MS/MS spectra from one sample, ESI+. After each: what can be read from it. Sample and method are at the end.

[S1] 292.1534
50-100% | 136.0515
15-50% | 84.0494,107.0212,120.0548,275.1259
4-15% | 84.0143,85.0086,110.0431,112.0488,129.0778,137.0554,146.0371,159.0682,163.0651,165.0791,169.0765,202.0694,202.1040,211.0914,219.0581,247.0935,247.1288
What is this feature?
Precursor loses NH3 to 275.1259. Fragments with one fitting formula: 169.0765 C11H9N2+. Retention 0.4 min.

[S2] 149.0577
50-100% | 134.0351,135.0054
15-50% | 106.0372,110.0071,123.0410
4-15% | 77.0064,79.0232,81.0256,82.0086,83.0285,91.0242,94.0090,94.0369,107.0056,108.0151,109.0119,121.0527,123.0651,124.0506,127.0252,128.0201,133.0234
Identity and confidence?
Not annotated. Retention 0.3 min.

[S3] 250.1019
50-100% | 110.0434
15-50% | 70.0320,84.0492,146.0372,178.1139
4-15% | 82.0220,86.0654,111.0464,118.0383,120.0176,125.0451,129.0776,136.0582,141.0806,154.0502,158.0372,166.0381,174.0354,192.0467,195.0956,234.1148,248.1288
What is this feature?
No confident match or formula. Retention 0.8 min.

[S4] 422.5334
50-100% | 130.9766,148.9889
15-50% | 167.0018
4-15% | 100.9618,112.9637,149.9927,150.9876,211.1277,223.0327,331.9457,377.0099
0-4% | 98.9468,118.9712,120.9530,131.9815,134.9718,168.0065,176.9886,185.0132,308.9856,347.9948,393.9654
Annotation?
Likely inorganic or metal-containing ion. (p = 0.80). Retention 0.2 min.

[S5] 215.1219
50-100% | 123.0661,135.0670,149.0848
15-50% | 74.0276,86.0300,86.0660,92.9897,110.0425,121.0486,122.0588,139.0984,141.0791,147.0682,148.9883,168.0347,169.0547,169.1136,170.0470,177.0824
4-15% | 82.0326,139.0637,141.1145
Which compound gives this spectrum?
No confident match or formula. Retention 0.9 min.

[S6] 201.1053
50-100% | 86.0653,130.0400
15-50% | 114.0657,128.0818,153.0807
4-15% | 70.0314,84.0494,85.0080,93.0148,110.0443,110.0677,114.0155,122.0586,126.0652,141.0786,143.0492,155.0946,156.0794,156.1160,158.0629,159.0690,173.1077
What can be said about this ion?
No annotation. Retention 0.7 min.

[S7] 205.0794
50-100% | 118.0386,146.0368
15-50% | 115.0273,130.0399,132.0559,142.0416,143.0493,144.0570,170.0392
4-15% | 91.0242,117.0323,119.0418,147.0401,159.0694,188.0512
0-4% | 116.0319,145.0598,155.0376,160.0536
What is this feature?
Unknown. Retention 0.9 min.

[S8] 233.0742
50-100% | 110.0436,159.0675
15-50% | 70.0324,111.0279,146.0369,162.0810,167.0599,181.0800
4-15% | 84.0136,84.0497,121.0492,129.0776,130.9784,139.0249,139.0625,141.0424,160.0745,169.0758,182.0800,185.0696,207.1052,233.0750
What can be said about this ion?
Precursor loses CH4S to 185.0696. Retention 0.5 min.

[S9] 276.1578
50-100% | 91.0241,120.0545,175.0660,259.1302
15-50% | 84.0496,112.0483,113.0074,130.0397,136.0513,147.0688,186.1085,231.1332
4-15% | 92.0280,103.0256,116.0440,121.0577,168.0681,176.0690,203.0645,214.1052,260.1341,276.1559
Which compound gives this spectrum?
Precursor loses NH3 to 259.1302. Retention 0.8 min.

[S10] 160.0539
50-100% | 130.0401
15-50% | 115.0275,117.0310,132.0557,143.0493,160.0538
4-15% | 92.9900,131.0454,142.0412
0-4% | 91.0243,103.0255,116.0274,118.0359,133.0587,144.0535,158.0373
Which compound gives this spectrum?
Not annotated. Retention 0.6 min.

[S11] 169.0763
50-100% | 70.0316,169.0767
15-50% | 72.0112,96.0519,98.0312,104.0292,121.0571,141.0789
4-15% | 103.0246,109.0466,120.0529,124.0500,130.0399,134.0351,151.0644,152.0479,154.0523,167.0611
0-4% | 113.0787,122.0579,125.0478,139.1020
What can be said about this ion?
No annotation. Retention 0.6 min.

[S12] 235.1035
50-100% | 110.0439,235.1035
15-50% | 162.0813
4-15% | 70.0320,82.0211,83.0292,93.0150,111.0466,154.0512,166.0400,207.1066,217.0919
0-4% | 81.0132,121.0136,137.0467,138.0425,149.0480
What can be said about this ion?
Ranked ion formulas (unconfirmed): C7H15N4O5+, score 0.15. Retention 0.3 min.

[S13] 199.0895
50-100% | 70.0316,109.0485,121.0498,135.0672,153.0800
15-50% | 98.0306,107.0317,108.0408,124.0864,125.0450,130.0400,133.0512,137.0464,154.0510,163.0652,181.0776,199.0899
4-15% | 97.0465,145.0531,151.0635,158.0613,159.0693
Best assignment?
Precursor loses H2O to 181.0776. Fragments with one fitting formula: 124.0864 C6H10N3+. Retention 0.5 min.

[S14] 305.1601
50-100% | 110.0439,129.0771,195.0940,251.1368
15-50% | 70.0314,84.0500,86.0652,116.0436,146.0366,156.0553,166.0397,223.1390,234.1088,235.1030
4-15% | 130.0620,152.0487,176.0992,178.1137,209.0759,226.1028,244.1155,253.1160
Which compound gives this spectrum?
Fragments with one fitting formula: 156.0553 C9H6N3+. Retention 0.7 min.

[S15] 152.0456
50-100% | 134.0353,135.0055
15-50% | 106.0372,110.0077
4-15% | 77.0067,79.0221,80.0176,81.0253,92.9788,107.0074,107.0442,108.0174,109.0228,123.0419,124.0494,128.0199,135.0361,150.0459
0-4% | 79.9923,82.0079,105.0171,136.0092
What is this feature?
Tentative composition C6H6N3O2+. This scan alone may not settle the call. Retention 0.3 min.

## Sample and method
Organism: Micrococcus sp.
Mass spectrometer: impact HD
Sample: extract: SPE HLB, 100% MeOH elution; medium: TSB; material: culture extract of skin isolate; setting: human skin isolate
Data set: Human Skin Microbiome Isolates
Keywords: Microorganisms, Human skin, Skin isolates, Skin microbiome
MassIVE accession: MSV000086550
